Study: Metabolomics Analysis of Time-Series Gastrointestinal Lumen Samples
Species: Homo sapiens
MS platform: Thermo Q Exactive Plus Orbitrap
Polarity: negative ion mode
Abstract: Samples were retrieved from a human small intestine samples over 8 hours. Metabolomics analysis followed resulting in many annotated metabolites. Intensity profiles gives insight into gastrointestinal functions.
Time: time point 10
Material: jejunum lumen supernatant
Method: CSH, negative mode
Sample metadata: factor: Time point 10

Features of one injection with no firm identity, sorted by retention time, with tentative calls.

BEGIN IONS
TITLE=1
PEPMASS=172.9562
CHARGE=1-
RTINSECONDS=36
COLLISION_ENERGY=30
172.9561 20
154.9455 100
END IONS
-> Tentative composition C7H3Cl2O-. Possibly formed in the source. Estimated probability 0.83.

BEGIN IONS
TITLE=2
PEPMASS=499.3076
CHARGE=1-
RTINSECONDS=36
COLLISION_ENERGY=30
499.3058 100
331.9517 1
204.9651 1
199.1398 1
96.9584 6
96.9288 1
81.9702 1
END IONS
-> Tentative composition C27H47O6S-. Another ion of the same compound would help confirm this.

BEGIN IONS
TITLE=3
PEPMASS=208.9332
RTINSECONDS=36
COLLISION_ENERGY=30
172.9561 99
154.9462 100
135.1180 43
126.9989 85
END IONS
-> Tentative composition C7H4Cl3O-. This scan alone may not settle the call. Estimated probability 0.86.
Peaks:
- 172.9561 C7H3Cl2O- loss of HCl

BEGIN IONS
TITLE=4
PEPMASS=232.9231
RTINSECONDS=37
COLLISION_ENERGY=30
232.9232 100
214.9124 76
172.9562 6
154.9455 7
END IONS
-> Likely inorganic or metal-containing ion. Estimated probability 0.80.

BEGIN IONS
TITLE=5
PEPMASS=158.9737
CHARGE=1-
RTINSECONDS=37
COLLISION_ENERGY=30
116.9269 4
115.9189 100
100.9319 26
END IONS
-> Likely inorganic or metal-containing ion. Estimated probability 0.80.

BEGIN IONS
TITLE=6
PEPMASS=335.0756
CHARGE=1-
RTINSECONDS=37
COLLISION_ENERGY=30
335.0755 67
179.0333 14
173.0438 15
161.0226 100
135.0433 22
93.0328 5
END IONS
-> Tentative composition C16H15O8-. Another ion of the same compound would help confirm this. Estimated probability 0.76.
Peaks:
- 161.0226 C9H5O3-
- 173.0438 C7H9O5-
- 179.0333 C9H7O4-
- 335.0755 C16H15O8- (precursor)

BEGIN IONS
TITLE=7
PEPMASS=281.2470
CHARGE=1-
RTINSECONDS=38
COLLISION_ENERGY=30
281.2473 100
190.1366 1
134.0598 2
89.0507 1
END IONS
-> Tentative composition C18H33O2-. This scan alone may not settle the call.

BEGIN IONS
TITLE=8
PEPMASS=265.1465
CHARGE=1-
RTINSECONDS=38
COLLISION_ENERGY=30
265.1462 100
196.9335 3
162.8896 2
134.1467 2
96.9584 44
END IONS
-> Tentative composition C12H25O4S-.
